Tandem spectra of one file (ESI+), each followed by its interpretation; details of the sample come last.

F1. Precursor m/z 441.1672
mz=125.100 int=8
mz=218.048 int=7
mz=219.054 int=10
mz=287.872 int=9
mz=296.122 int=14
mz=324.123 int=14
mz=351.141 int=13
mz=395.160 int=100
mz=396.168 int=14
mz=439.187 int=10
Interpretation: Losses from the precursor: CH2O2 to 395.160. Formula candidates: C20H29N2O7S+, score 0.12. Retention 2.3 min.

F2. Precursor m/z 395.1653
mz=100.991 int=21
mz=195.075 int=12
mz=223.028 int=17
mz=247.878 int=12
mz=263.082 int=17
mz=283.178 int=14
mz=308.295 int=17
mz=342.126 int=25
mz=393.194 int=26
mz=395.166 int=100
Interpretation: Ion formula probably C15H32KO9+. This ion alone may not settle the call. Some main peaks are unassigned, so the spectrum may be mixed. Retention 2.3 min.

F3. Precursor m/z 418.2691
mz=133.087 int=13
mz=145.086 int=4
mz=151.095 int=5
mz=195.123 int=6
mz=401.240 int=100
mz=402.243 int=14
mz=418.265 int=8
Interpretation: Likely formula C17H36O10 ([M+NH4]+, ion C17H40NO10+). Likely class: Glycerolipids. (p = 0.85). Retention 2.3 min.
Peak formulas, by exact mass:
  133.087 C6H13O3+
  145.086 C7H13O3+
  151.095 C6H15O4+
  195.123 C8H19O5+
  401.240 C17H37O10+ (NH3 lost)
  418.265 C17H40NO10+ (precursor)
Ranked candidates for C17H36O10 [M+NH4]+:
  OCCOCCOCCOCCOCC(O)COCCOCCOCCO (in silico) (0.06)
  OCCOCCOCCOCCOCCOCC(O)COCCOCCO (in silico) (0.05)
  other (0.89)

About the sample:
Source: Homo sapiens
Mass spectrometer: maXis
Method: C18 reverse phase, ESI positive, maXis
Clinical group: healthy
Extract: ethanol-water 1:1
Material: facial skin swab
Dataset: Shiseido skin samples
